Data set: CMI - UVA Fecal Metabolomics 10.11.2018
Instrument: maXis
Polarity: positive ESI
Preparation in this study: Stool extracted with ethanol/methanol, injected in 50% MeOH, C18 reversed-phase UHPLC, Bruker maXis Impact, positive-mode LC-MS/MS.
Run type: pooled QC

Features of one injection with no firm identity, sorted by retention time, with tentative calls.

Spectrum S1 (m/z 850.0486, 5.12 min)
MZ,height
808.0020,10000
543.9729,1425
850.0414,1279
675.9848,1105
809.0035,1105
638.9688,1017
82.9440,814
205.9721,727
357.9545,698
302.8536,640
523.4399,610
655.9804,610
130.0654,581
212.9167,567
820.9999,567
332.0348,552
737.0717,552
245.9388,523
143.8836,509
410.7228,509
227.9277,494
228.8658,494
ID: Precursor loses C3H6 to 808.0020. Low-mass fragments fit 130.0654 C9H8N+.

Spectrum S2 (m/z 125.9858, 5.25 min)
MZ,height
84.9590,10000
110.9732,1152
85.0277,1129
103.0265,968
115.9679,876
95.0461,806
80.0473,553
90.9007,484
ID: Likely inorganic or metal-containing ion. This scan alone may not settle the call. Estimated probability 0.51.

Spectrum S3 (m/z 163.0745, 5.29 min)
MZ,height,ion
105.0326,10000,C7H5O+ (loss of C3H6O)
163.0760,2688,C10H11O2+ (precursor)
145.0676,1613,
77.0328,1433,
97.9890,1398,
158.0154,1003,
106.0286,753,
145.1233,538,
ID: Tentative composition C10H11O2+. This scan alone may not settle the call. Estimated probability 0.73.
Structure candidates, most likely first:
  0.24 Allyl benzoate, C=CCOC(=O)c1ccccc1 as [M+H]+
  0.07 Benzoylacetone, CC(=O)CC(=O)c1ccccc1 as [M+H]+
  0.04 3-hydroxypropyl benzoate, O=C(OCCCO)c1ccccc1 as [M+H-H2O]+
  0.65 not listed

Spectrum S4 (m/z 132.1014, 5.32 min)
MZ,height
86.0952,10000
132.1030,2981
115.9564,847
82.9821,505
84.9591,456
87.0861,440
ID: Tentative composition C6H14NO2+. This scan alone may not settle the call.

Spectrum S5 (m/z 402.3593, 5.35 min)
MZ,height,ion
283.2655,10000,C18H35O2+ (loss of C5H13NO2)
402.3577,4192,C23H48NO4+ (precursor)
284.2648,2268,
163.0769,1057,
105.0324,994,
233.0802,764,
248.9057,688,
89.0599,612,
283.9619,612,
400.3081,612,
90.0589,599,
317.0978,573,
209.0737,561,
283.2302,522,
257.0547,484,
208.9450,433,
399.2104,433,
167.1421,421,C11H19O+
230.9078,421,
115.0513,408,
123.0133,408,
176.0106,408,
ID: Tentative composition C23H48NO4+. Estimated probability 0.62.

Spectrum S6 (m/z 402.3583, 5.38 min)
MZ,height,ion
402.3604,10000,C23H48NO4+ (precursor)
283.2626,8604,C18H35O2+ (loss of C5H13NO2)
284.2667,2323,
361.0105,646,
337.1131,604,
181.9536,531,
289.9695,500,
188.9128,427,
236.0741,427,
101.0229,417,C4H5O3+
305.0707,417,
123.1163,406,C9H15+
172.8980,406,
197.0131,406,
186.9957,375,
229.9155,365,
239.0012,365,
327.9919,365,
348.0239,344,
400.1036,344,
105.0491,333,
145.0655,333,
ID: Tentative composition C23H48NO4+. Estimated probability 0.57.

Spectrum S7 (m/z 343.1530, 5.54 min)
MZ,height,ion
163.0756,10000,C10H11O2+ (loss of C10H12O3)
105.0328,3145,C7H5O+
164.0748,1683,
95.0899,980,
325.2584,894,
80.9497,739,
149.0516,721,
237.0888,721,
341.2514,704,
129.9342,687,
313.9407,636,
168.0812,602,
301.1306,584,
305.2139,533,
244.3005,515,
131.0738,481,
229.0770,481,
245.0723,481,
267.0407,481,
338.9990,464,
148.0453,447,
197.0765,447,
ID: Tentatively Di(propylene glycol) dibenzoate, CC(COCC(C)OC(=O)c1ccccc1)OC(=O)c1ccccc1 or a related isomer (C20H22O5, [M+H]+). This scan alone may not settle the call. Estimated probability 0.69.
Structure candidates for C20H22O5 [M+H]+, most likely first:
  0.37 Di(propylene glycol) dibenzoate, CC(COCC(C)OC(=O)c1ccccc1)OC(=O)c1ccccc1
  0.18 2-(2-benzoyloxypropoxy)propyl benzoate, CC(COC(=O)c1ccccc1)OCC(C)OC(=O)c1ccccc1
  0.09 3-(3-benzoyloxypropoxy)propyl benzoate, O=C(OCCCOCCCOC(=O)c1ccccc1)c1ccccc1
  0.36 not listed

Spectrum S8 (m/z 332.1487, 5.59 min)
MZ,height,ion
149.0597,10000,C9H9O2+ (loss of C9H13NO3)
105.0327,2642,C7H5O+
91.0525,984,
240.2662,672,
191.0476,641,
107.8930,625,
114.9185,609,
219.8734,547,
150.0359,531,
222.9954,531,
75.0229,500,
77.0032,500,
200.8549,500,
246.0056,484,
79.0160,469,
215.0183,453,
127.1518,438,
277.2005,422,
84.9620,406,
150.0571,391,
187.0101,375,
284.9411,375,
ID: Tentative composition C18H22NO5+. Estimated probability 0.54.

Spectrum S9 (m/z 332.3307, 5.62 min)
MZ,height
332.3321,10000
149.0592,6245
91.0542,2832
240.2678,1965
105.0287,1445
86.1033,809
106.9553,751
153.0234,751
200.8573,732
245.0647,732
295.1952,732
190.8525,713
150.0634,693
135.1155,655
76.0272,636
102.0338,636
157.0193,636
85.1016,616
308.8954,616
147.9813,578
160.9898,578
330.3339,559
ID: Tentative composition C23H42N+.

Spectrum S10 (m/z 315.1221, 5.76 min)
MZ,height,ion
149.0596,10000,C9H9O2+ (*CCOC(=O)c1ccccc1)
105.0328,4050,C7H5O+ benzoyl
150.0622,1312,
268.0976,538,
272.0188,463,
286.1177,397,
245.1005,321,
269.0999,321,
95.0491,312,
214.9185,312,
252.8486,302,
ID: [M+H]+ of C18H18O5, probably Diethylene glycol dibenzoate, O=C(OCCOCCOC(=O)c1ccccc1)c1ccccc1. This scan alone may not settle the call. Estimated probability 0.72.
Structure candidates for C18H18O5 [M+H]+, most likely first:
  0.72 Diethylene glycol dibenzoate, O=C(OCCOCCOC(=O)c1ccccc1)c1ccccc1
  0.28 not listed

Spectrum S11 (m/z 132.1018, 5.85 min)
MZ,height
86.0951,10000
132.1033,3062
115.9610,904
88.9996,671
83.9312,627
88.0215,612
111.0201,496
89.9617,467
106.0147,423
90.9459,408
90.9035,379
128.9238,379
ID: The ion is C6H14NO2+. This scan alone may not settle the call.

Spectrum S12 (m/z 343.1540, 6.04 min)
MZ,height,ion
163.0748,10000,C10H11O2+ (loss of C10H12O3)
105.0330,4280,C7H5O+
164.0803,1418,
313.1427,1182,C19H21O4+ (loss of CH2O)
141.0385,993,
329.9718,969,
325.0107,898,
250.9789,875,
99.9906,851,
300.9740,828,
327.2830,828,
307.0716,804,
184.9309,733,
299.2426,733,
112.9128,685,
77.0377,662,C6H5+
289.2212,662,
133.9972,638,
320.0054,615,
325.2465,591,
327.2647,591,
155.9827,567,
ID: [M+H]+ of C20H22O5; best candidate, uncertain: Di(propylene glycol) dibenzoate, CC(COCC(C)OC(=O)c1ccccc1)OC(=O)c1ccccc1. Estimated probability 0.57.
Structure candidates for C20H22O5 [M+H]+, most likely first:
  0.57 Di(propylene glycol) dibenzoate, CC(COCC(C)OC(=O)c1ccccc1)OC(=O)c1ccccc1
  0.11 3-(3-benzoyloxypropoxy)propyl benzoate, O=C(OCCCOCCCOC(=O)c1ccccc1)c1ccccc1
  0.11 2-(2-benzoyloxypropoxy)propyl benzoate, CC(COC(=O)c1ccccc1)OCC(C)OC(=O)c1ccccc1
  0.21 not listed

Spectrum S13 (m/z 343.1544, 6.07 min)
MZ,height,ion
163.0762,10000,C10H11O2+ (loss of C10H12O3)
105.0327,7217,C7H5O+
163.0520,1121,
149.0588,876,C9H9O2+ (loss of C11H14O3)
327.2720,806,
137.0575,788,
288.8727,718,
193.1285,701,
339.1773,701,
109.1025,683,C8H13+
323.2385,665,
98.9635,648,
314.8952,630,
209.0673,613,
116.0053,595,
211.2034,578,
233.0800,578,C13H13O4+ (loss of C7H10O)
158.8060,560,
224.7779,543,
285.0901,543,
215.8751,508,
168.9825,490,
ID: [M+H]+ of C20H22O5; probably Di(propylene glycol) dibenzoate, CC(COCC(C)OC(=O)c1ccccc1)OC(=O)c1ccccc1 or a near isomer. Estimated probability 0.74.
Structure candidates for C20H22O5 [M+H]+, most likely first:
  0.40 Di(propylene glycol) dibenzoate, CC(COCC(C)OC(=O)c1ccccc1)OC(=O)c1ccccc1
  0.21 2-(2-benzoyloxypropoxy)propyl benzoate, CC(COC(=O)c1ccccc1)OCC(C)OC(=O)c1ccccc1
  0.11 3-(3-benzoyloxypropoxy)propyl benzoate, O=C(OCCCOCCCOC(=O)c1ccccc1)c1ccccc1
  0.28 not listed

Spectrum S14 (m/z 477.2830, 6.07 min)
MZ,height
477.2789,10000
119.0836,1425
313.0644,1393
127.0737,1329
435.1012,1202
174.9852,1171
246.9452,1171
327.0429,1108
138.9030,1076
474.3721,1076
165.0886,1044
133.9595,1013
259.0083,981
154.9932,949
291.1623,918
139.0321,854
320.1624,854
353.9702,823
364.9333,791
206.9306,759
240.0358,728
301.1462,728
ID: Tentative composition C25H42NaO7+.

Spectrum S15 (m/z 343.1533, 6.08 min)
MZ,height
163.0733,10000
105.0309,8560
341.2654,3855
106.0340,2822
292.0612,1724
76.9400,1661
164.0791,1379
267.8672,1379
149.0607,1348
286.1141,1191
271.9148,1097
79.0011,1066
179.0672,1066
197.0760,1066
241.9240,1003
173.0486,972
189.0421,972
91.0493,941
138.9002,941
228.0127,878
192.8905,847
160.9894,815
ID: Tentative composition C20H23O5+. Some main peaks are unassigned, so the spectrum may be mixed.

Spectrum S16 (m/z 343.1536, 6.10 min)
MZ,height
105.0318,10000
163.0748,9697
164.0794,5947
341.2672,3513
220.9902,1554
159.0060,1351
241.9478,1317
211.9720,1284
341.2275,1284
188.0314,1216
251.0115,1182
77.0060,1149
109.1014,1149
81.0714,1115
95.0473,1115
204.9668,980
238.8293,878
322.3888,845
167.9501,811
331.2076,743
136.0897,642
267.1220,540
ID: Tentative composition C20H23O5+. Some main peaks are unassigned, so the spectrum may be mixed.

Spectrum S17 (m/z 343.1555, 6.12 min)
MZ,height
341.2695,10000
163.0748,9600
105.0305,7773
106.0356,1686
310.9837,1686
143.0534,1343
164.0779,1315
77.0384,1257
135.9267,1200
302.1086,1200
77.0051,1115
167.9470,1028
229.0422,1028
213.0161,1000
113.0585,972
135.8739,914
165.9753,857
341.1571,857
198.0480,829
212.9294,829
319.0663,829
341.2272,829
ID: The ion is C20H23O5+. Some main peaks are unassigned, so the spectrum may be mixed.

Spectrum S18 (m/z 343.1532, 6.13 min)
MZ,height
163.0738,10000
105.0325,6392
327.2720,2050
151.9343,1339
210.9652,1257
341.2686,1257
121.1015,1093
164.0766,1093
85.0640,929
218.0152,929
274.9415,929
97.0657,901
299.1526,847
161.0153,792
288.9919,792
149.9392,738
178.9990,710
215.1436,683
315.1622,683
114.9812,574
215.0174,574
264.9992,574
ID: Tentative composition C20H23O5+.

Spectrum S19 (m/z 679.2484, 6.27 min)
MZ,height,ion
365.1331,10000,
337.1004,4688,
637.5412,1543,
366.1418,1514,
641.2049,1246,
215.0211,1039,
75.9449,1009,
424.8572,950,
539.0237,950,
368.9997,891,
448.2916,891,
401.0493,861,
214.9956,831,
390.7314,831,
585.1702,831,
207.0296,801,
245.1460,801,
255.1734,801,
664.6125,801,
562.1182,771,C30H20N5O5S+ (loss of C5H15N3)
593.3428,771,
568.9584,712,
ID: Tentative composition C35H35N8O5S+. Estimated probability 0.57.
Structure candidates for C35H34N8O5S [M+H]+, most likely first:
  0.20 [C-]#[N+]C(=Cc1cc2c(s1)-c1ccc(N(C)CCOC(=O)NCc3ccc(COc4nc(N)nc5nc[nH]c45)cc3)cc1C2(C)C)C(=O)OC
  0.11 COC(=O)C(C#N)=Cc1cc2c(s1)-c1ccc(N(C)CCOC(=O)NCc3ccc(COc4nc(N)nc5nc[nH]c45)cc3)cc1C2(C)C
  0.69 not listed

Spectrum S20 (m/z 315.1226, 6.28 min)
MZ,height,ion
149.0594,10000,C9H9O2+ (loss of C9H10O3)
105.0327,3113,C7H5O+
150.0635,1567,
268.0984,1027,
313.1535,574,
103.0590,563,
78.0425,519,
95.0882,442,
268.0457,431,
127.0743,408,
215.0256,386,
130.9962,375,
158.9936,375,
161.0039,375,
252.9071,375,
270.9151,375,
187.0282,364,
241.0729,342,
160.9204,331,
297.2451,331,
145.0422,320,
289.8906,320,
ID: Tentatively Diethylene glycol dibenzoate, O=C(OCCOCCOC(=O)c1ccccc1)c1ccccc1 or a related isomer (C18H18O5, [M+H]+). This scan alone may not settle the call. Estimated probability 0.60.
Structure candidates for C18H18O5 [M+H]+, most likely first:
  0.31 Diethylene glycol dibenzoate, O=C(OCCOCCOC(=O)c1ccccc1)c1ccccc1
  0.69 not listed

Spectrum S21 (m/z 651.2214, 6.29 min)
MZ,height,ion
337.1039,10000,
338.1017,2983,C16H18O8+•
339.1190,1586,
649.4203,1224,
336.1256,1172,
648.4323,828,
460.8459,707,
536.9796,655,
189.0501,603,
336.0953,603,
376.1987,603,
412.0670,603,
389.0860,586,
407.0486,586,
317.9856,569,
298.1755,552,
184.1113,534,
457.0744,534,
553.1306,534,
180.9976,517,C4H5O8+
215.0264,517,
277.2209,517,
ID: The ion is C36H36NaO10+. This scan alone may not settle the call. Estimated probability 0.96.

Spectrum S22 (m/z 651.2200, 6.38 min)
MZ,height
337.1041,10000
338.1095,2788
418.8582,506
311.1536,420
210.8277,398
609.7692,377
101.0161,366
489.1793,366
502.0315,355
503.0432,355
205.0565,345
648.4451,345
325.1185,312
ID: The ion is C36H36NaO10+. This scan alone may not settle the call. Estimated probability 0.96.
